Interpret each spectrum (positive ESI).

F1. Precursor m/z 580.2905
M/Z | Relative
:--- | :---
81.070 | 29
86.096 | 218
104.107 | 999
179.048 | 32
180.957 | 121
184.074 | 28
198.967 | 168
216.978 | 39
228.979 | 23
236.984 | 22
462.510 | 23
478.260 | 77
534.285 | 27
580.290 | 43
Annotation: By mass alone: 104.107 C5H14NO+, 86.096 C5H12N+. RT 6.1 min.

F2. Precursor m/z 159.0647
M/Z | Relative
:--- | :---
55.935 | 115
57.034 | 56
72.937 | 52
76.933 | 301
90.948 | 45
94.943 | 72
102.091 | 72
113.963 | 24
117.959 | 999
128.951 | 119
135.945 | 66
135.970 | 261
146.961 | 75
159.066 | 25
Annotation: Ion C7H11O4+, likely [M+H]+ of C7H10O4; structure open. Some main peaks are unassigned, so the spectrum may be mixed. RT 6.0 min.

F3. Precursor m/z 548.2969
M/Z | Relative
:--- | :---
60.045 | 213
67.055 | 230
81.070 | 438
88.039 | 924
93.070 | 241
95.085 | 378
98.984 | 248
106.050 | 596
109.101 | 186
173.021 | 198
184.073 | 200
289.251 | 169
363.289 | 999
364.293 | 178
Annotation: A weak lead: LPS 20:3, C26H46NO9P, [M+H]+. Estimated probability 0.50. RT 6.1 min.

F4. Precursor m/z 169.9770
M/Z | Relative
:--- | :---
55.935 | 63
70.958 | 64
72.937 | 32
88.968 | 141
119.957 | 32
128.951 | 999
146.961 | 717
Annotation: Reads as inorganic or metal-containing ion. Estimated probability 0.80. RT 5.9 min.

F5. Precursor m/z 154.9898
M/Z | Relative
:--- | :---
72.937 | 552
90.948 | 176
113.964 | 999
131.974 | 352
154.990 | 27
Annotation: Reads as inorganic or metal-containing ion. Estimated probability 0.80. RT 5.9 min.

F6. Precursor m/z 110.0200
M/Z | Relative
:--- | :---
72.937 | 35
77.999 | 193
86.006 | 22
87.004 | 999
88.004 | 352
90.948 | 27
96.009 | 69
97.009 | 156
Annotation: Probably not a sample metabolite as such: magnesium adduct ion, MgC2H4N3O+. This scan alone may not settle the call. Estimated probability 0.89. RT 6.1 min.

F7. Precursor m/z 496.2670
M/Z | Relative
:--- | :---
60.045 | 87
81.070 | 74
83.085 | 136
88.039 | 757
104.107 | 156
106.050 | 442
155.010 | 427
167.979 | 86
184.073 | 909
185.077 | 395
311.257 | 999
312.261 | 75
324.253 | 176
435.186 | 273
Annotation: Fragments: 311.257 C19H35O3+, 184.073 C5H15NO4P+, 88.039 C3H6NO2+. A weak lead: LPS 16:1, C22H42NO9P, [M+H]+. Estimated probability 0.55. RT 5.8 min.

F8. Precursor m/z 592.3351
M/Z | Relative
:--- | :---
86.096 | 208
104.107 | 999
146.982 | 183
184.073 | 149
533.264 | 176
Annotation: Probably LPC 22:5, C30H52NO7P, as [M+Na]+. Estimated probability 0.90. RT 6.2 min.

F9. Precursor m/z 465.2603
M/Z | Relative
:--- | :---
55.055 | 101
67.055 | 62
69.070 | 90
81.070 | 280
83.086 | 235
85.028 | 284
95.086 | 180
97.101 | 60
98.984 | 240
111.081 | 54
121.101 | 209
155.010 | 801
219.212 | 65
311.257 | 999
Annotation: Fragment formulas: 311.257 C19H35O3+, 155.010 C3H8O5P+. A weak lead: LPG 16:1, C22H43O9P, [M+H-H2O]+. Estimated probability 0.58. RT 6.1 min.

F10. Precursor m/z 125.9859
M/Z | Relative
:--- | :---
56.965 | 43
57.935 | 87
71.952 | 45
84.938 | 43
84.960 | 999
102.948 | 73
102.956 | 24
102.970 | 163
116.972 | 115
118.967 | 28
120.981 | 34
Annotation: Reads as inorganic or metal-containing ion. Estimated probability 0.80. RT 6.1 min.

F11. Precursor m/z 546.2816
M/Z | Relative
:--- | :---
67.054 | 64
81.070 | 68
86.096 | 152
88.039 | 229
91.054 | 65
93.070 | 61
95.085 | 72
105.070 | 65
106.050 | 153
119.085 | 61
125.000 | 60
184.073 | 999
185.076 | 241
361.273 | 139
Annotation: Assigned ions: 184.073 C5H15NO4P+, 106.050 C3H8NO3+, 88.039 C3H6NO2+. A weak lead: LPS 20:4, C26H44NO9P, [M+H]+. Estimated probability 0.65. RT 5.9 min.

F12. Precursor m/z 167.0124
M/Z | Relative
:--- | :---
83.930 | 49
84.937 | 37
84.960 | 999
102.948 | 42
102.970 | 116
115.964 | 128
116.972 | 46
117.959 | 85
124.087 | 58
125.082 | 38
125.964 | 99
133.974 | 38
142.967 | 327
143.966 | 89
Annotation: Reads as inorganic or metal-containing ion. Estimated probability 0.80. RT 6.1 min.

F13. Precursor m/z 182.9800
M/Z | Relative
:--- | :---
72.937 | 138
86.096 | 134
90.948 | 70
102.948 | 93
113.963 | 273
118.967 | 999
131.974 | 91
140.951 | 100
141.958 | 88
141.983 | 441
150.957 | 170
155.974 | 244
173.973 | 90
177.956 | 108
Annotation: Reads as inorganic or metal-containing ion. Estimated probability 0.80. RT 6.1 min.

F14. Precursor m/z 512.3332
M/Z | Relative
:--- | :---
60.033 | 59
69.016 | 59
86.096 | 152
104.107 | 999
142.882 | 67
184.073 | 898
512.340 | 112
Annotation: A weak lead: LPC 16:0;O, C24H50NO8P, [M+H]+. Estimated probability 0.97. RT 5.7 min.

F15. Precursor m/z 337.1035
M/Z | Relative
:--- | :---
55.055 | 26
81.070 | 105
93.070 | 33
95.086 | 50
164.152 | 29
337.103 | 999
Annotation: Tentative composition C18H18NaO5+. Estimated probability 0.51. RT 5.8 min.

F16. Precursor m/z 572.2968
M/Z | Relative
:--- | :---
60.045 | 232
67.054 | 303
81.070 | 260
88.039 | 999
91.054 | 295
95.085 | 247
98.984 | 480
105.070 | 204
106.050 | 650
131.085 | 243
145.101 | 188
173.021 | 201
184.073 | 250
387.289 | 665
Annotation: A weak lead: LPS 22:5, C28H46NO9P, [M+H]+. Estimated probability 0.57. RT 6.1 min.

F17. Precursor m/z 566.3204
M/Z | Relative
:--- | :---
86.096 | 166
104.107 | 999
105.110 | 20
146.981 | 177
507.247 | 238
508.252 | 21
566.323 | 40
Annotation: Neutral losses: C3H9N to 507.247. A weak lead: LPC 20:4, C28H50NO7P, [M+Na]+. Estimated probability 0.54. RT 6.1 min.

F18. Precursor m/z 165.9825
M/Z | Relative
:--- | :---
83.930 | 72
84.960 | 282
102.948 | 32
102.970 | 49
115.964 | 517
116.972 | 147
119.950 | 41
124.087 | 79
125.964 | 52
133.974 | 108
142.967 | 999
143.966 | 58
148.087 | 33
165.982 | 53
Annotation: Reads as inorganic or metal-containing ion. Estimated probability 0.80. RT 5.8 min.

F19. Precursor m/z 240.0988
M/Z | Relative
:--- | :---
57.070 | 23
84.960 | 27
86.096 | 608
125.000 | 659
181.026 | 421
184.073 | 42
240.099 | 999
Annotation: Neutral losses: C3H9N to 181.026. Fragment formulas: 184.073 C5H15NO4P+, 181.026 C5H10O5P+, 125.000 C2H6O4P+, 86.096 C5H12N+. [M]+ of C8H19NO5P; a weak lead is C[N+](C)(C)CCOP(=O)(O)OCCC=O or something close to it. Class: Organic phosphoric acids and derivatives. Estimated probability 0.50. RT 6.1 min.
Candidates, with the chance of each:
- Glycero-3-phosphocholine, C[N+](C)(C)CCOP(=O)([O-])OCC(O)CO as [M+H-H2O]+ (0.30)
- C[N+](C)(C)CCOP(=O)(O)OCCC=O as [M]+ (0.21)
- C[N+](C)(C)CCOP(=O)([O-])OCC1CO1 as [M+H]+ (0.06)
- 2-oxopropyl 2-(trimethylazaniumyl)ethyl phosphate, CC(=O)COP(=O)([O-])OCC[N+](C)(C)C as [M]+ (0.06)
- not listed (0.37)

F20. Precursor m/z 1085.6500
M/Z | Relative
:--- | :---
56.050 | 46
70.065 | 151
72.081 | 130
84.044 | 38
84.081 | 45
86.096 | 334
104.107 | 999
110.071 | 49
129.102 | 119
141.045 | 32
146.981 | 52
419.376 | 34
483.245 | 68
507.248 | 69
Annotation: Fragment formulas: 104.107 C5H14NO+, 86.096 C5H12N+. Tentative composition C54H100N2NaO14P2+. Estimated probability 0.64. RT 6.0 min.

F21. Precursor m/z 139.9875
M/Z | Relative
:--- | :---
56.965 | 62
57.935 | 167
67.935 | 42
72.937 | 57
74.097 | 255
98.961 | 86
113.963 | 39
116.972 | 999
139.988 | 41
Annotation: Reads as inorganic or metal-containing ion. Estimated probability 0.80. RT 5.9 min.

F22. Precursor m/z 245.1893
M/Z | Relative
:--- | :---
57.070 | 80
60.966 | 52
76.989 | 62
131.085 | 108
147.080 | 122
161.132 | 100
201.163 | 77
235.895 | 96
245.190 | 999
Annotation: Main product ions: 147.080 C10H11O+, 131.085 C10H11+. Ion C17H25O+, likely [M+H]+ of C17H24O; structure open. Estimated probability 0.77. RT 5.8 min.
Candidates, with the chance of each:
- Celestolide, CC(=O)c1cc(C(C)(C)C)cc2c1CCC2(C)C as [M+H]+ (0.46)
- Virol C, CCCCCCCC(O)C=CC#CC#CCCCO as [M+H-H2O]+ (0.09)
- heptadec-8-en-4,6-diyne-3,10-diol, CCCCCCCC(O)C=CC#CC#CC(O)CC as [M+H-H2O]+ (0.08)
- not listed (0.37)

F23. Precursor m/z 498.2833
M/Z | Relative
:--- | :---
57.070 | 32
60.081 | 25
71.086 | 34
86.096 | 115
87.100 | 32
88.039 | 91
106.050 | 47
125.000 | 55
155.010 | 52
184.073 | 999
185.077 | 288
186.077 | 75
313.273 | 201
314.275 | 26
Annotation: Peaks explained: 313.273 C19H37O3+, 184.073 C5H15NO4P+, 88.039 C3H6NO2+, 86.096 C5H12N+. A weak lead: LPS 16:0, C22H44NO9P, [M+H]+. Estimated probability 0.56. RT 6.1 min.

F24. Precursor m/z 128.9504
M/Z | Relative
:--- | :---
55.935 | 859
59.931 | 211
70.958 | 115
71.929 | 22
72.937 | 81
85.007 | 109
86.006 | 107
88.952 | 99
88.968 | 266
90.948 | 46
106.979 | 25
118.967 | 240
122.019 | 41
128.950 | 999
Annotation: Reads as inorganic or metal-containing ion. Estimated probability 0.80. RT 6.1 min.

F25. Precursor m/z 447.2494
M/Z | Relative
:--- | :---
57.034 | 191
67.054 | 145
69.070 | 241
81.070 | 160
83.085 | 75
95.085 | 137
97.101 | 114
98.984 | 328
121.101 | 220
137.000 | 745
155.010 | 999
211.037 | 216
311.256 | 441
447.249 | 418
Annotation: Tentative composition C22H40O7P+. This scan alone may not settle the call. Estimated probability 0.76. RT 6.1 min.

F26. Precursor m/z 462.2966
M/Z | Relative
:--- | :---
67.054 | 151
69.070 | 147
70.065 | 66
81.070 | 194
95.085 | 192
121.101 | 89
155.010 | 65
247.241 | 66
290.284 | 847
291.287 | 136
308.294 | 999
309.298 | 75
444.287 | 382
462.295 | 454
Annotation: Neutral losses: H2O to 444.287. Probably LPE O-18:3, C23H44NO6P, as [M+H]+. Estimated probability 0.83. RT 6.2 min.

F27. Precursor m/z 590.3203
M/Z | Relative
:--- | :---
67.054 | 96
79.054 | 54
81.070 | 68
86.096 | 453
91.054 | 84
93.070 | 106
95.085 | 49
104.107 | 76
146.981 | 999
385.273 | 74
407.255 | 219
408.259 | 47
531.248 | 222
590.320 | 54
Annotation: Neutral losses: C3H9N to 531.248. A weak lead: LPC 22:6, C30H50NO7P, [M+Na]+. Estimated probability 0.60. RT 6.0 min.

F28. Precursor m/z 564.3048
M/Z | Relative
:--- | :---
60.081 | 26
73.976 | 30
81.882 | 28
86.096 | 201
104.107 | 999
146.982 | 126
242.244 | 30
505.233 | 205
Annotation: Neutral losses: C3H9N to 505.233. A weak lead: LPC 20:5, C28H48NO7P, [M+Na]+. Estimated probability 0.51. RT 5.8 min.

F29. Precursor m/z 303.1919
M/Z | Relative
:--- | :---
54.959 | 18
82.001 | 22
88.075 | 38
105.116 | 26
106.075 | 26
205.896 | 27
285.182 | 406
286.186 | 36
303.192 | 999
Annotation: Neutral losses: H2O to 285.182. A weak lead: FA 17:3;O, C17H28O3, [M+Na]+. This scan alone may not settle the call. Estimated probability 0.53. RT 5.8 min.

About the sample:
Organism: Mus musculus
Acquired on: Q Exactive
Preparation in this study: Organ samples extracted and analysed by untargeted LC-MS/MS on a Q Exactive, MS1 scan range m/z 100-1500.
Sample metadata: sex: female
Data set: ABX 3D Mouse Plates 22-28
